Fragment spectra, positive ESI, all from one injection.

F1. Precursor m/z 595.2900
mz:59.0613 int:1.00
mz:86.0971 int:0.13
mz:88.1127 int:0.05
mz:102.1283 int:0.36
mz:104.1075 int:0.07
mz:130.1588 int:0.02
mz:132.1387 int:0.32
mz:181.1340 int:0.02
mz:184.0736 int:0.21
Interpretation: Fragments with one fitting formula: 132.1387 C7H18NO+, 104.1075 C5H14NO+, 102.1283 C6H16N+, 88.1127 C5H14N+, 86.0971 C5H12N+, 59.0613 C2H7N2+. No formula scored well. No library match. RT = 124 s

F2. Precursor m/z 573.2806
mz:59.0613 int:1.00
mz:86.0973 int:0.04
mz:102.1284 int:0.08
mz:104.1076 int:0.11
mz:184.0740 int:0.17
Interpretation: Fragments with one fitting formula: 104.1076 C5H14NO+, 102.1284 C6H16N+, 59.0613 C2H7N2+. No formula scored well. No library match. RT = 137 s

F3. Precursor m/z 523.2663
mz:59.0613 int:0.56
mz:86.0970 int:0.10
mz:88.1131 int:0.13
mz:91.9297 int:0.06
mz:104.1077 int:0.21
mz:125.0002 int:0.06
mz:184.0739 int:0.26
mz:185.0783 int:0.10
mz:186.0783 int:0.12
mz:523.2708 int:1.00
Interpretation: Fragments with one fitting formula: 104.1077 C5H14NO+, 88.1131 C5H14N+, 86.0970 C5H12N+, 59.0613 C2H7N2+. No formula scored well. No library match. RT = 205 s

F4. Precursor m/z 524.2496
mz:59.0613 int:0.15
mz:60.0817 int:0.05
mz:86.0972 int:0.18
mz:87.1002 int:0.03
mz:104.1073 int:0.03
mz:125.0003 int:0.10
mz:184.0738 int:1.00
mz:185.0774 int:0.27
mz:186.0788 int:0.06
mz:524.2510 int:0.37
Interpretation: Fragments with one fitting formula: 86.0972 C5H12N+, 59.0613 C2H7N2+. No formula scored well. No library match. RT = 225 s

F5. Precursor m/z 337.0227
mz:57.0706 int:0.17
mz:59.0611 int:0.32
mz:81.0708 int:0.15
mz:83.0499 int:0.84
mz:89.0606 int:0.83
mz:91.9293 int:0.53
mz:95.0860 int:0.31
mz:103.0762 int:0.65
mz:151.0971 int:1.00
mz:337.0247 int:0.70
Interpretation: Fragments with one fitting formula: 95.0860 C7H11+, 89.0606 C4H9O2+, 81.0708 C6H9+, 59.0611 C2H7N2+, 57.0706 C4H9+. Ranked ion formulas (unconfirmed): C11H15O8P2+ (78% of fragment height). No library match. RT = 249 s

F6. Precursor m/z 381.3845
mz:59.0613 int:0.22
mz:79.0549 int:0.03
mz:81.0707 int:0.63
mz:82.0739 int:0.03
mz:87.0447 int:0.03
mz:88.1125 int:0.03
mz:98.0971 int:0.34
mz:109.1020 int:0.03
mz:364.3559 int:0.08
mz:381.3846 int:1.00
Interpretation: C24H49N2O+; most likely C24H48N2O as [M+H]+. No structure assigned. RT = 319 s.
Assigned peaks: 59.0613 = C2H7N2+; 79.0549 = C6H7+; 81.0707 = C6H9+; 88.1125 = C5H14N+; 98.0971 = C6H12N+; 109.1020 = C8H13+; 381.3846 = precursor

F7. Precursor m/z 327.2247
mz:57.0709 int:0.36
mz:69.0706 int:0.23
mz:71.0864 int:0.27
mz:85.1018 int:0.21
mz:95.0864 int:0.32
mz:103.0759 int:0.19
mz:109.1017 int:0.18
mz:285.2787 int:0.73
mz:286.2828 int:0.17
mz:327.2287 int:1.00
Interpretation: Fragments with one fitting formula: 109.1017 C8H13+, 95.0864 C7H11+, 85.1018 C6H13+, 71.0864 C5H11+, 69.0706 C5H9+, 57.0709 C4H9+. No formula scored well. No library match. RT = 402 s

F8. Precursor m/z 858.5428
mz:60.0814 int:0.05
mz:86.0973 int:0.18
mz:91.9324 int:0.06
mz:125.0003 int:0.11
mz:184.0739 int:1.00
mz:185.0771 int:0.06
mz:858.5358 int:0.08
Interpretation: Fragments with one fitting formula: 86.0973 C5H12N+, 60.0814 C3H10N+. No formula scored well. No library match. RT = 462 s

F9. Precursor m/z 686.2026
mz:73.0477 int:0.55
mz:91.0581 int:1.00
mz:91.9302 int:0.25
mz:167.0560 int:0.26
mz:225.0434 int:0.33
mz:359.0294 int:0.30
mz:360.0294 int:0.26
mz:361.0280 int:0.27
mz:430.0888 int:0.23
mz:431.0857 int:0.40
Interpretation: Reads as siloxane background ion. RT = 669 s

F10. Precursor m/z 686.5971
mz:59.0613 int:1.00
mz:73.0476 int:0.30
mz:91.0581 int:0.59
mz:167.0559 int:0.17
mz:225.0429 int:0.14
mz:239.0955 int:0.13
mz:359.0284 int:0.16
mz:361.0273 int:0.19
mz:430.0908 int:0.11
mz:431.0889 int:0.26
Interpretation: Fragments with one fitting formula: 59.0613 C2H7N2+. No formula scored well. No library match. RT = 831 s

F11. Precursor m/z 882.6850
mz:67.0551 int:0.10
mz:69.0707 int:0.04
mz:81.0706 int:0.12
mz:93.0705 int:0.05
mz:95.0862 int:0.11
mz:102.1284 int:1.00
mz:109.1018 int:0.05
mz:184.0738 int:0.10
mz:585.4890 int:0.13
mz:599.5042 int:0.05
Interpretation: Fragments with one fitting formula: 102.1284 C6H16N+, 95.0862 C7H11+, 93.0705 C7H9+, 81.0706 C6H9+, 67.0551 C5H7+. No formula scored well. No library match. RT = 943 s

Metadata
Organism or sample type: Homo sapiens
Instrument: Q-Exactive
Preparation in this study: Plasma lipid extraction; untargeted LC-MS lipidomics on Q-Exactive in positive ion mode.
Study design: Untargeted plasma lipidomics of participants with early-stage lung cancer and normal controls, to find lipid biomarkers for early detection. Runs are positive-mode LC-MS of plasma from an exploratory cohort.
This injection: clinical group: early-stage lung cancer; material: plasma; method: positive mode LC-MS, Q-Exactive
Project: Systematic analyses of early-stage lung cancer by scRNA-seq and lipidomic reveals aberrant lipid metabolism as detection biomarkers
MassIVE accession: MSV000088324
